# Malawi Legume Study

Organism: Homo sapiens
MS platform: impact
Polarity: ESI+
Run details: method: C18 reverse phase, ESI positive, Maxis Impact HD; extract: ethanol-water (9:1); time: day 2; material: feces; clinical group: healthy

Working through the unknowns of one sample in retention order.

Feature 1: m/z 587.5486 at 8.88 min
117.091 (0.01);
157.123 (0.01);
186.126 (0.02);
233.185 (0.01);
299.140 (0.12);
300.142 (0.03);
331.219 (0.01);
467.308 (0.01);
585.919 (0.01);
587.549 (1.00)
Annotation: Composition C36H72N2NaO2+; not identified further. This ion alone may not settle the call.

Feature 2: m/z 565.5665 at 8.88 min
281.299 (0.17);
282.281 (1.00) C18H36NO+;
283.283 (0.19);
299.306 (0.16) C18H39N2O+;
309.327 (0.11) C20H41N2+;
310.310 (0.75) C20H40NO+;
311.314 (0.40);
312.318 (0.06);
327.338 (0.17) C20H43N2O+;
565.566 (0.97) C36H73N2O2+ precursor
Annotation: Likely N-[2-(hexadecanoylamino)ethyl]octadecanamide, CCCCCCCCCCCCCCCCCC(=O)NCCNC(=O)CCCCCCCCCCCCCCC or a close isomer (C36H72N2O2, [M+H]+).
Possible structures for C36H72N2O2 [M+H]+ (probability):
- 71% N-[2-(hexadecanoylamino)ethyl]octadecanamide, CCCCCCCCCCCCCCCCCC(=O)NCCNC(=O)CCCCCCCCCCCCCCC
- 29% not listed

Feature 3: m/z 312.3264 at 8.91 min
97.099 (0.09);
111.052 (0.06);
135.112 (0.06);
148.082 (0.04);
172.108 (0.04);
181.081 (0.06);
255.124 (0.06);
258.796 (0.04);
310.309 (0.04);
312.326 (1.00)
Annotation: Ion formula probably C20H42NO+. This scan alone may not settle the call.

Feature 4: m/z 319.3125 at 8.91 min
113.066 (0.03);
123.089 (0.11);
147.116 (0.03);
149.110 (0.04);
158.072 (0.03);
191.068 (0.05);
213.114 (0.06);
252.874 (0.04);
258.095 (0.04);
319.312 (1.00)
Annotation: Ion formula probably C21H39N2+. This scan alone may not settle the call.

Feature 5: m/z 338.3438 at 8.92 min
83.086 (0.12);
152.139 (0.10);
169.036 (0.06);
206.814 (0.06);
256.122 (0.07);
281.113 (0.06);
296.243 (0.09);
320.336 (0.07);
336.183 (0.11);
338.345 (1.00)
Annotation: Ion formula probably C22H44NO+. This scan alone may not settle the call.

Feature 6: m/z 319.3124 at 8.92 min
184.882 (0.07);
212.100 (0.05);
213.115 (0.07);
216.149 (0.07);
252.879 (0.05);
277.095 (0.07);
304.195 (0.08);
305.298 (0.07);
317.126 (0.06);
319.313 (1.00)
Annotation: Ion formula probably C21H39N2+. This scan alone may not settle the call.

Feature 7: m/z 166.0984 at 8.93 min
83.061 (0.05) C4H7N2+ (C4H5NO lost);
107.051 (0.03);
110.060 (0.03) C6H8NO+ (C2H4N2 lost);
123.075 (0.02);
124.087 (0.58) C6H10N3+ (C2H2O lost);
125.072 (0.08) C6H9N2O+ (C2H3N lost);
125.083 (0.10);
148.089 (0.09) C8H10N3+ (H2O lost);
149.082 (0.03);
166.097 (1.00) C8H12N3O+ precursor
Annotation: C8H12N3O+; most likely C8H11N3O as [M+H]+. No structure assigned.
Possible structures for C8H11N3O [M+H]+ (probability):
- 9% N-(2,5-dimethylpyrimidin-4-yl)acetamide, CC(=O)Nc1nc(C)ncc1C (in silico)
- 4% CC(=O)Nc1cnc(C)nc1C (in silico)
- 4% CC(=O)Nc1nc(C)cnc1C (in silico)
- 83% not listed

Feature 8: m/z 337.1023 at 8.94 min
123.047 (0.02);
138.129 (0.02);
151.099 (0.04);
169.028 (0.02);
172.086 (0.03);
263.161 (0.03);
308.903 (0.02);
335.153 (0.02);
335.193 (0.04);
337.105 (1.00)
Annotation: Ion formula probably C18H18NaO5+. This scan alone may not settle the call.

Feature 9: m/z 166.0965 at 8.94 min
107.050 (0.02);
120.082 (0.03);
124.086 (0.84) C6H10N3+ (C2H2O lost);
125.086 (0.10);
148.092 (0.03);
149.088 (0.02);
150.070 (0.02);
151.019 (0.02);
151.116 (0.02);
166.098 (1.00) C8H12N3O+ precursor
Annotation: C8H12N3O+; most likely C8H11N3O as [M+H]+. No structure assigned. This scan alone may not settle the call.
Possible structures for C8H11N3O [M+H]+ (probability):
- 17% N-(4,6-dimethylpyrimidin-2-yl)acetamide, CC(=O)Nc1nc(C)cc(C)n1
- 83% not listed

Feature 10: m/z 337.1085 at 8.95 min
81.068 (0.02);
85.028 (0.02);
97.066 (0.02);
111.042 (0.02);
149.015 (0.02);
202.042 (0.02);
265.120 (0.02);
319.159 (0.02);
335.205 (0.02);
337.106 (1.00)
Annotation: Ion formula probably C18H18NaO5+. This scan alone may not settle the call.

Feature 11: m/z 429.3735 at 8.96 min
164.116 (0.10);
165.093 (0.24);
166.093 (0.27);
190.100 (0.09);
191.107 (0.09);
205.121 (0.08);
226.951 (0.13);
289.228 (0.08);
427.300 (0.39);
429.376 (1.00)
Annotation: Composition C29H49O2+; not identified further. This scan alone may not settle the call.

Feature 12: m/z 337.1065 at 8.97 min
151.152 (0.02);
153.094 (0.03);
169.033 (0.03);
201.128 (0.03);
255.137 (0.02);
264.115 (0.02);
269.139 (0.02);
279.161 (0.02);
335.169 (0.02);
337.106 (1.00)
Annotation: Ion formula probably C18H18NaO5+. This scan alone may not settle the call.

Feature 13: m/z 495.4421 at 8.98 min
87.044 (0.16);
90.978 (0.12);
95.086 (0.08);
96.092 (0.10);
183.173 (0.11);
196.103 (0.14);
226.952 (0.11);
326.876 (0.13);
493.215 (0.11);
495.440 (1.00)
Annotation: Ion formula probably C31H59O4+. This ion alone may not settle the call.

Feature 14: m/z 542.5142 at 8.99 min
252.268 (0.09) C17H34N+;
254.249 (0.08) C16H32NO+;
257.213 (0.14) C15H29O3+;
258.213 (0.08);
270.282 (0.09);
339.290 (0.11);
340.294 (0.10);
524.504 (0.41) C33H66NO3+ (H2O lost);
525.508 (0.15);
542.516 (1.00) C33H68NO4+ precursor
Annotation: C33H68NO4+; most likely C33H67NO4 as [M+H]+. No structure assigned. Class: Sphingolipids.

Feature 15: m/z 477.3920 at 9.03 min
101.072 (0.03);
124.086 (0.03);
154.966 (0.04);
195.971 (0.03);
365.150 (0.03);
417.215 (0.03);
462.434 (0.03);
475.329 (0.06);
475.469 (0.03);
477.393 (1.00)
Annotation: Composition C28H54NaO4+; not identified further. This ion alone may not settle the call.

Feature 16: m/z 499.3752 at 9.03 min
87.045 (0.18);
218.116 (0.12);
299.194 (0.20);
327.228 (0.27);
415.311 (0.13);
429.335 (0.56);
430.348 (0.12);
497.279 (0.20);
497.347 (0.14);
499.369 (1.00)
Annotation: Low-mass fragments fit 87.045 C4H7O2+. Candidate ion formulas, none certain: C27H51N2O6+ (68% of fragment height). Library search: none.

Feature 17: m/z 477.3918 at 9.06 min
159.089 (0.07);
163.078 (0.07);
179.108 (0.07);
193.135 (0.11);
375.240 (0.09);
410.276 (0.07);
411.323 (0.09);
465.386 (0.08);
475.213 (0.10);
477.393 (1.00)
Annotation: Ion formula probably C28H54NaO4+. This ion alone may not settle the call.

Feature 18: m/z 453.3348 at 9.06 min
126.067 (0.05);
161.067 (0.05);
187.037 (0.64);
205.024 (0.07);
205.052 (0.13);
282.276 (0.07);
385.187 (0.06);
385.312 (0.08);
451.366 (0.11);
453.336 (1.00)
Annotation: Ion formula probably C30H45O3+. This scan alone may not settle the call.

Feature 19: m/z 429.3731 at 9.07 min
149.095 (0.05) C10H13O+;
163.112 (0.08) C11H15O+;
165.091 (0.48) C10H13O2+;
166.095 (0.07);
177.091 (0.06) C11H13O2+;
205.121 (0.09) C13H17O2+;
219.136 (0.08) C14H19O2+;
427.244 (0.05);
427.302 (0.21);
429.370 (1.00) C29H49O2+ precursor
Annotation: C29H49O2+; most likely C29H48O2 as [M+H]+. No structure assigned. Class: Prenol lipids.
Possible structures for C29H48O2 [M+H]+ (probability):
- 25% Cc1c(C)c2c(c(C)c1O)CCC(C)(C=CCC(C)CCCC(C)CCCC(C)C)O2
- 4% Cc1c(C)c2c(c(C)c1O)CCC(C)(CCCC(C)CCCC(C)CCC1CC1C)O2
- 3% C=C(C)C(CCC(C)CCCC(C)C)CCC1(C)CCc2c(C)c(O)c(C)c(C)c2O1
- 68% not listed

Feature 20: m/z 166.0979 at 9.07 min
84.043 (0.05) C4H6NO+ (C4H6N2 lost);
120.080 (0.05);
124.087 (0.84) C6H10N3+ (C2H2O lost);
125.073 (0.10) C6H9N2O+ (C2H3N lost);
126.075 (0.03);
127.088 (0.03);
148.086 (0.08) C8H10N3+ (H2O lost);
149.092 (0.03);
150.094 (0.02);
166.098 (1.00) C8H12N3O+ precursor
Annotation: C8H12N3O+; most likely C8H11N3O as [M+H]+. No structure assigned.

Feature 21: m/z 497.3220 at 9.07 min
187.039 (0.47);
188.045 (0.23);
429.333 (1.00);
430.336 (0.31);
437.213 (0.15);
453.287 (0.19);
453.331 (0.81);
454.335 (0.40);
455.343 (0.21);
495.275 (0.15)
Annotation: Neutral losses: CO2 to 453.331. No confident formula. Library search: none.

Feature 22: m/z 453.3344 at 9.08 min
187.037 (0.49) C9H8NaO3+;
188.041 (0.04);
189.042 (0.01);
205.048 (0.05);
206.052 (0.01);
451.251 (0.01);
451.327 (0.01);
451.390 (0.01);
453.334 (1.00) C28H46NaO3+ precursor
Annotation: Ion formula probably C28H46NaO3+.
Possible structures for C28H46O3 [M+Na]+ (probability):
- 11% Cc1c(O)cc2c(c1C=O)OC(C)(CCCC(C)CCCC(C)CCCC(C)C)CC2
- 10% Cc1cc(O)c(C=O)c2c1OC(C)(CCCC(C)CCCC(C)CCCC(C)C)CC2
- 6% CC(=O)c1c(O)ccc2c1OC(C)(CCCC(C)CCCC(C)CCCC(C)C)CC2
- 4% CC(=O)c1cc2c(cc1O)OC(C)(CCCC(C)CCCC(C)CCCC(C)C)CC2
- 69% not listed

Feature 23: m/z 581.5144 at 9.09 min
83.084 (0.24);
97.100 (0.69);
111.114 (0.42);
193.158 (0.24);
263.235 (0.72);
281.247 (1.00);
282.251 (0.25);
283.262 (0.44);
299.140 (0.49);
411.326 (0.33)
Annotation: Ion formula probably C36H69O5+.

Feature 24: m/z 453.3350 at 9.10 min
186.007 (0.01);
187.037 (0.51) C9H8NaO3+;
188.040 (0.06);
189.046 (0.01);
205.047 (0.03);
207.072 (0.01);
267.118 (0.01);
421.157 (0.01);
451.239 (0.01);
453.335 (1.00) C28H46NaO3+ precursor
Annotation: Ion formula probably C28H46NaO3+.
Possible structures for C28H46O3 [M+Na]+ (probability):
- 11% Cc1c(O)cc2c(c1C=O)OC(C)(CCCC(C)CCCC(C)CCCC(C)C)CC2
- 10% Cc1cc(O)c(C=O)c2c1OC(C)(CCCC(C)CCCC(C)CCCC(C)C)CC2
- 6% CC(=O)c1c(O)ccc2c1OC(C)(CCCC(C)CCCC(C)CCCC(C)C)CC2
- 4% CC(=O)c1cc2c(cc1O)OC(C)(CCCC(C)CCCC(C)CCCC(C)C)CC2
- 69% not listed

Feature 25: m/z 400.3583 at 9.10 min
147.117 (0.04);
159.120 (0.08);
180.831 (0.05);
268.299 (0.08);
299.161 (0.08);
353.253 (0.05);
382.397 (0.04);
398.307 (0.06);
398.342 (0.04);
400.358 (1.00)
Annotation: Ion formula probably C27H46NO+. This ion alone may not settle the call.

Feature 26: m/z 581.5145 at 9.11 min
97.101 (0.17) C7H13+;
111.117 (0.29) C8H15+;
125.134 (0.26) C9H17+;
139.148 (0.19) C10H19+;
245.226 (0.27) C18H29+;
263.238 (1.00) C18H31O+;
264.240 (0.23);
281.248 (0.73) C18H33O2+;
282.254 (0.18);
283.265 (0.24) C18H35O2+
Annotation: [M+H]+ of C36H68O5; a weak lead is 12-[(Z,12R)-12-hydroxyoctadec-9-enoyl]oxyoctadecanoic acid, CCCCCCC(O)CC=CCCCCCCCC(=O)OC(CCCCCC)CCCCCCCCCCC(=O)O or something close to it. Class: Fatty Acyls.
Possible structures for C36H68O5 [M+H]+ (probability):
- 24% 12-[(Z,12R)-12-hydroxyoctadec-9-enoyl]oxyoctadecanoic acid, CCCCCCC(O)CC=CCCCCCCCC(=O)OC(CCCCCC)CCCCCCCCCCC(=O)O
- 76% not listed

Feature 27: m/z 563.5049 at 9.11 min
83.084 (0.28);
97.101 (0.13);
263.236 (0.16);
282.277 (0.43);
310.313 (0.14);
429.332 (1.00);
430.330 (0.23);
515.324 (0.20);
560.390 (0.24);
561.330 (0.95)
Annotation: Ion formula probably C36H67O4+. This scan alone may not settle the call. Much of the strong signal is not assigned to this ion.

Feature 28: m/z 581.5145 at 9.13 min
83.084 (0.18);
111.116 (0.23) C8H15+;
125.130 (0.18);
179.143 (0.15) C12H19O+;
197.154 (0.16) C12H21O2+;
245.228 (0.22) C18H29+;
263.238 (1.00) C18H31O+;
264.241 (0.16);
281.248 (0.77) C18H33O2+;
282.250 (0.23)
Annotation: [M+H]+ of C36H68O5; a weak lead is 12-[(Z,12R)-12-hydroxyoctadec-9-enoyl]oxyoctadecanoic acid, CCCCCCC(O)CC=CCCCCCCCC(=O)OC(CCCCCC)CCCCCCCCCCC(=O)O or something close to it. Class: Fatty Acyls.
Possible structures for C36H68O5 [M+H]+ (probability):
- 24% 12-[(Z,12R)-12-hydroxyoctadec-9-enoyl]oxyoctadecanoic acid, CCCCCCC(O)CC=CCCCCCCCC(=O)OC(CCCCCC)CCCCCCCCCCC(=O)O
- 76% not listed

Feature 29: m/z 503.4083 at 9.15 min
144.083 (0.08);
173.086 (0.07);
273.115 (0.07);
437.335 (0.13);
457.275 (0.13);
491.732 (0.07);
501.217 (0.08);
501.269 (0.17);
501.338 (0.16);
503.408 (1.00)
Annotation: Composition C30H56NaO4+; not identified further. This ion alone may not settle the call.

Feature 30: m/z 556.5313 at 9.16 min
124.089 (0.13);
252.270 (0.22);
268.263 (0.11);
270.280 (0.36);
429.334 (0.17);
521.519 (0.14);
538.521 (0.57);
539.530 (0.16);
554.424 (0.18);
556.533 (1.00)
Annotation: Ion formula probably C34H70NO4+.

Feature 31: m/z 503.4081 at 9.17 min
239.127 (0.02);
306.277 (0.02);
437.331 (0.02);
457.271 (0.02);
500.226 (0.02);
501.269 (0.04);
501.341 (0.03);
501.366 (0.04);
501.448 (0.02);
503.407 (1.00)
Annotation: Composition C30H56NaO4+; not identified further. This ion alone may not settle the call.

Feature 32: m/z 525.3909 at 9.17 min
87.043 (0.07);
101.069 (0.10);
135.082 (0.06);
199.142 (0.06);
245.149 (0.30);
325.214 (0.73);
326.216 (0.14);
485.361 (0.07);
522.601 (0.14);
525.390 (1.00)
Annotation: Low-mass fragments fit 87.043 C4H7O2+. No confident formula. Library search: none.

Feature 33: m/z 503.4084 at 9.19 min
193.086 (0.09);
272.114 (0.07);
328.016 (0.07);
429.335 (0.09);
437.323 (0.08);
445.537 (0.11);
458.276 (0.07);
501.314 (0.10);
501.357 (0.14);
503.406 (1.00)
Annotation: Composition C30H56NaO4+; not identified further. This ion alone may not settle the call.

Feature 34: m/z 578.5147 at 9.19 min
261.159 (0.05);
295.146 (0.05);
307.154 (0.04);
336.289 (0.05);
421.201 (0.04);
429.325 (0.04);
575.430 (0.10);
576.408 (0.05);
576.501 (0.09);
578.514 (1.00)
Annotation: Ion formula probably C34H69NNaO4+. This ion alone may not settle the call.
